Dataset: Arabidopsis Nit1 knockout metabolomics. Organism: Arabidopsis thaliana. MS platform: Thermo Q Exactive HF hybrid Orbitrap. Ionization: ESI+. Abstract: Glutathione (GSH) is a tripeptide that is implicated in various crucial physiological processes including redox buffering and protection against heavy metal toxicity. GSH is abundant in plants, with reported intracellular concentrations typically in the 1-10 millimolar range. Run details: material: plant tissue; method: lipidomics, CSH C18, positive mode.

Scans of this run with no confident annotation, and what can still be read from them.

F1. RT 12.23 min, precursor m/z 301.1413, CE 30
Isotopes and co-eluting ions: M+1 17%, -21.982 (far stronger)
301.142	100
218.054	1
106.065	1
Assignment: Ion formula C16H22NaO4+; adduct and structure open. Another ion of the same compound would help confirm this.

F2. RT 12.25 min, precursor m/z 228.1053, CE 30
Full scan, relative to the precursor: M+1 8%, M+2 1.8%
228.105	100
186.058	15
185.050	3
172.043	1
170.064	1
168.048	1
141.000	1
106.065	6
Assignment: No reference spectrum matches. Ranked ion formulas (unconfirmed): C11H18NO2S+, score 0.89. If right, neutral C11H17NO2S, [M+H]+. Under C11H18NO2S+: fragment formulas: 186.058 C8H12NO2S+, 172.043 C7H10NO2S+, 170.064 C8H12NOS+, 168.048 C8H10NOS+, 141.000 C6H5O2S+, 106.065 C7H8N+. Mass differences fit C3H6 to 186.058.

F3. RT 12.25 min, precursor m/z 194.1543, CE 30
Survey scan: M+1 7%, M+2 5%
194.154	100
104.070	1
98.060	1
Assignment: Best ion formula, uncertain: C12H20NO+.

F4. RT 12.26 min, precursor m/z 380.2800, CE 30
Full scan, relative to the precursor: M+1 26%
102.128	100	C6H16N+
85.101	7	C6H13+
80.948	2
Assignment: Best ion formula, uncertain: C22H38NO4+. (p = 0.82)

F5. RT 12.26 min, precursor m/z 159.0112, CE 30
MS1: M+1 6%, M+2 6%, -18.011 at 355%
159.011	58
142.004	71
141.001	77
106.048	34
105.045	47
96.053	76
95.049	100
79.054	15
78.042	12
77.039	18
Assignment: Benzenesulfonic acid, O=S(=O)(O)c1ccccc1; C6H6O3S, [M+H]+. No standard was run.

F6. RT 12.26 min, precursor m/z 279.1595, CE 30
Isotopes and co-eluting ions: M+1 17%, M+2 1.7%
205.086	2
149.024	100	C8H5O3+
Assignment: Tentatively Dibutyl phthalate, CCCCOC(=O)c1ccccc1C(=O)OCCCC or a related isomer (C16H22O4, [M+H]+). Likely class: Benzene and substituted derivatives. (p = 0.63).
Structure candidates for C16H22O4 [M+H]+, most likely first: Dibutyl phthalate, CCCCOC(=O)c1ccccc1C(=O)OCCCC (0.47); Diisobutyl phthalate, CC(C)COC(=O)c1ccccc1C(=O)OCC(C)C (0.06); Octyl hydrogen phthalate, CCCCCCCCOC(=O)c1ccccc1C(=O)O (0.05); none of these (0.42)

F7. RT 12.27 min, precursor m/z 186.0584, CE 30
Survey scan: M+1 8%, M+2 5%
186.058	100	C8H12NO2S+ (precursor)
168.048	2	C8H10NOS+ (loss of H2O)
106.065	6	C7H8N+ (loss of CH4O2S)
93.057	1	C6H7N+•
Assignment: Best ion formula, uncertain: C8H12NO2S+. The call may need more than this one scan. (p = 0.82)

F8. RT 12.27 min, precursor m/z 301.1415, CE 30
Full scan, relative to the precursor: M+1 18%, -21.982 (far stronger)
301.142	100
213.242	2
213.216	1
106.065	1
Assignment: Ion formula C16H22NaO4+; adduct and structure open. Another ion of the same compound would help confirm this.
